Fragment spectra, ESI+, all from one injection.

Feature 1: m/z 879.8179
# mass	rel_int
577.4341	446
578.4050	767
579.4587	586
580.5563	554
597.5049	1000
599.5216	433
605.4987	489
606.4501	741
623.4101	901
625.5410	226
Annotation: Ion formula probably C55H108NO6+. The selected precursor is its M+1 isotope peak. Elutes at 30.3 min.

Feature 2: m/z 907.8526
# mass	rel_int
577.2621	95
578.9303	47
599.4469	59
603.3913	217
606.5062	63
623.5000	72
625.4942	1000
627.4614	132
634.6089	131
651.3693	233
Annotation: Ion formula probably C57H112NO6+. The selected precursor is its M+1 isotope peak. Elutes at 30.7 min.

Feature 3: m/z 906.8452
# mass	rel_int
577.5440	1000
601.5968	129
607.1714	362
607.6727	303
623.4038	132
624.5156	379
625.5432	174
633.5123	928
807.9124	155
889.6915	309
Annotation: Ion formula probably C57H112NO6+. This scan alone may not settle the call. Elutes at 30.8 min.
Peak assignments: m/z 625.5432 C38H73O6+; m/z 624.5156 C37H70NO6+; m/z 607.6727 C42H87O+; m/z 601.5968 C41H77O2+

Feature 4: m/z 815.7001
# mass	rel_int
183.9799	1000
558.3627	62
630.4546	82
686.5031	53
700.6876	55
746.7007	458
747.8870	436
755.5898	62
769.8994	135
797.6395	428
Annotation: Ion formula probably C47H96N2O6P+. Elutes at 31.2 min.

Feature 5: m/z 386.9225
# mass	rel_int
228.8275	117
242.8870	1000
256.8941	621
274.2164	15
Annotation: Reads as inorganic or metal-containing ion. Elutes at 31.3 min.

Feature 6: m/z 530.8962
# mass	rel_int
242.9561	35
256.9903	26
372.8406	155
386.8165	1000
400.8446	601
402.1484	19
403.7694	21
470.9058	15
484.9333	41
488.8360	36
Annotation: Reads as inorganic or metal-containing ion. Elutes at 31.4 min.

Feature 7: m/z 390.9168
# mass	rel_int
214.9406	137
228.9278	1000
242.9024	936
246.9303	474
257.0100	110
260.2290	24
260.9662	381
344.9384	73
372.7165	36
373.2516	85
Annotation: Reads as inorganic or metal-containing ion. Elutes at 31.5 min.

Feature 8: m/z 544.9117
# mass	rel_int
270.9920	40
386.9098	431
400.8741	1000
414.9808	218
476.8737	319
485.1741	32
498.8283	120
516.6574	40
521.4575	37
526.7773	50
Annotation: Reads as inorganic or metal-containing ion. Elutes at 31.6 min.

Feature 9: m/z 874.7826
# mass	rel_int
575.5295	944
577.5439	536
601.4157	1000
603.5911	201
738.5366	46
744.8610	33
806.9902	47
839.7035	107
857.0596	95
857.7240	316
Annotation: Ion formula probably C55H104NO6+. This scan alone may not settle the call. Elutes at 31.7 min.
Peak assignments: m/z 575.5295 C34H71O6+

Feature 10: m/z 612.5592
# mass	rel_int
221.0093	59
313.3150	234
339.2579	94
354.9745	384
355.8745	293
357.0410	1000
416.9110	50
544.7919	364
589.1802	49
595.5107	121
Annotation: Ion formula probably C37H74NO5+. This scan alone may not settle the call. Some main peaks are unassigned, so the spectrum may be mixed. Elutes at 31.7 min.

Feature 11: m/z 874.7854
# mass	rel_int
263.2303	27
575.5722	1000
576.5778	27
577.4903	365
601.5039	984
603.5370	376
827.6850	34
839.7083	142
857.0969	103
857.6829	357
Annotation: Ion formula probably C55H104NO6+. Class: Glycerolipids. Elutes at 31.8 min.
Peak assignments: m/z 603.5370 C39H71O4+; m/z 575.5722 C39H75O2+

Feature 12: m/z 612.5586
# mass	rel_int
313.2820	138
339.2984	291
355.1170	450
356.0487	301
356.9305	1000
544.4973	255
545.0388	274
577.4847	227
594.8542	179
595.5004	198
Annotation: Ion formula probably C37H74NO5+. This scan alone may not settle the call. Some main peaks are unassigned, so the spectrum may be mixed. Elutes at 31.9 min.

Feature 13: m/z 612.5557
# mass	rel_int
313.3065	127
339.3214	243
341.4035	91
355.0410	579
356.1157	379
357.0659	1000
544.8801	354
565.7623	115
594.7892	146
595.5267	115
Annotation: Ion formula probably C37H74NO5+. This scan alone may not settle the call. Some main peaks are unassigned, so the spectrum may be mixed. Elutes at 31.9 min.

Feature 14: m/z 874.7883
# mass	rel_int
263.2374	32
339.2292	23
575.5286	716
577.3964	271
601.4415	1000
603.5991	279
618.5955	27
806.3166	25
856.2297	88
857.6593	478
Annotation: Ion formula probably C55H104NO6+. Some main peaks are unassigned, so the spectrum may be mixed. Elutes at 32.2 min.

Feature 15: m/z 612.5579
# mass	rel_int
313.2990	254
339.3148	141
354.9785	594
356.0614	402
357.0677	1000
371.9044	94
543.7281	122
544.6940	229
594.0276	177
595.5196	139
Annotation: Ion formula probably C37H74NO5+. This scan alone may not settle the call. Some main peaks are unassigned, so the spectrum may be mixed. Elutes at 32.2 min.

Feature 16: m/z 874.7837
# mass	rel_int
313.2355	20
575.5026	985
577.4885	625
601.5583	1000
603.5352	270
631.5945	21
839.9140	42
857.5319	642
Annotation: Ion C55H104NO6+, likely [M+NH4]+ of C55H100O6; structure open. Elutes at 33.2 min.
Peak assignments: m/z 603.5352 C39H71O4+; m/z 601.5583 C40H73O3+; m/z 575.5026 C37H67O4+

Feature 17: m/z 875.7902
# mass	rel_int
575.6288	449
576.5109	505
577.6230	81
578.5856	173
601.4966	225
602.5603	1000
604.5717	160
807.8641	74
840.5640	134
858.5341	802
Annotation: Ion formula probably C55H104NO6+. Elutes at 33.5 min.

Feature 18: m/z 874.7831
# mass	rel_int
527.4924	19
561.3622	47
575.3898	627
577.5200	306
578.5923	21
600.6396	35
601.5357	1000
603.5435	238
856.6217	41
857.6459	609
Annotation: Ion formula probably C55H104NO6+. Elutes at 33.5 min.
Peak assignments: m/z 601.5357 C36H73O6+; m/z 577.5200 C37H69O4+

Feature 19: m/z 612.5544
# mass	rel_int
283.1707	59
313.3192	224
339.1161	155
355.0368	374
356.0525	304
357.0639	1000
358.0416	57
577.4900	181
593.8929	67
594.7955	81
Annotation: Ion formula probably C37H74NO5+. This scan alone may not settle the call. Some main peaks are unassigned, so the spectrum may be mixed. Elutes at 33.8 min.

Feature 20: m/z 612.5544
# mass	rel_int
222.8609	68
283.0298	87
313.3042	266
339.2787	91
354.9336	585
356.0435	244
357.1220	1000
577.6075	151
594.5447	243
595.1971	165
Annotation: Ion formula probably C37H74NO5+. This scan alone may not settle the call. Some main peaks are unassigned, so the spectrum may be mixed. Elutes at 34.0 min.

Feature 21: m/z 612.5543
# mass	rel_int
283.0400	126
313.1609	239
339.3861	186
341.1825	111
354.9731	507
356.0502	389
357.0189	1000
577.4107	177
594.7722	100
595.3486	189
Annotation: Ion formula probably C37H74NO5+. This scan alone may not settle the call. Some main peaks are unassigned, so the spectrum may be mixed. Elutes at 34.1 min.

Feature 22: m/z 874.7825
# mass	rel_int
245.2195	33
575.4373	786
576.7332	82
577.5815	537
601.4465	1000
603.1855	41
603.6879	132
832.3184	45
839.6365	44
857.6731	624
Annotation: Ion formula probably C55H104NO6+. This scan alone may not settle the call. Some main peaks are unassigned, so the spectrum may be mixed. Elutes at 34.2 min.

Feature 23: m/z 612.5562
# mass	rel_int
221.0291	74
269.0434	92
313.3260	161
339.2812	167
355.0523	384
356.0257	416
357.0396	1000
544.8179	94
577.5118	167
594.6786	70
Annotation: Ion formula probably C37H74NO5+. Some main peaks are unassigned, so the spectrum may be mixed. Elutes at 34.2 min.

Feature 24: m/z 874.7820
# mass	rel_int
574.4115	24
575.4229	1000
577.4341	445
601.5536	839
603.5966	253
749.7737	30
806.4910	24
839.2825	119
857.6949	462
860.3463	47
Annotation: Ion formula probably C55H104NO6+. This scan alone may not settle the call. Some main peaks are unassigned, so the spectrum may be mixed. Elutes at 34.3 min.

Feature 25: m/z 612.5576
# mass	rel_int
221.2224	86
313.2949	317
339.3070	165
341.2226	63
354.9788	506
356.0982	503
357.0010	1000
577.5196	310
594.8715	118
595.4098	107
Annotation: Ion formula probably C37H74NO5+. Some main peaks are unassigned, so the spectrum may be mixed. Elutes at 34.6 min.

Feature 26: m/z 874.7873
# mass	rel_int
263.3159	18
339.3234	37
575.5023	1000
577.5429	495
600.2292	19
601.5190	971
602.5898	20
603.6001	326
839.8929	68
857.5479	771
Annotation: Ion formula probably C55H104NO6+. Class: Glycerolipids. Elutes at 34.7 min.
Peak assignments: m/z 601.5190 C39H69O4+; m/z 575.5023 C37H67O4+

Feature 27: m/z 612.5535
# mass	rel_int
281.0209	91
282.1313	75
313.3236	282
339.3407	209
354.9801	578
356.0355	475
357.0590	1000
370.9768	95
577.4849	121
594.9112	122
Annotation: Ion formula probably C37H74NO5+. This scan alone may not settle the call. Some main peaks are unassigned, so the spectrum may be mixed. Elutes at 34.7 min.

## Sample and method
Source: Mus musculus
Acquired on: LTQ-FT Thermo Scientific
Study design: Lipid droplets were isolated from hepatocytes of mice that were fed normal chow, fasted, or fed a high-fat diet. Lipidomic profiles of triacylglycerols and phospholipids were compared to see how nutritional stress changes the lipid droplet lipidome.
Preparation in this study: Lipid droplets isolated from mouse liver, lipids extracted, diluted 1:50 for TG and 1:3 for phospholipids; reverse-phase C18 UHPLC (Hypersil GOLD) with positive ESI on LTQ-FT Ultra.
Run details: method: phospholipid positive mode LC-MS, FT-ICR; treatment: fed high-fat diet; genotype: wild type; material: hepatocyte lipid droplets
Study: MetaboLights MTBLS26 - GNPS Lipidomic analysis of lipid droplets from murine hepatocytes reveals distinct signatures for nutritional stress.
Keywords: murine
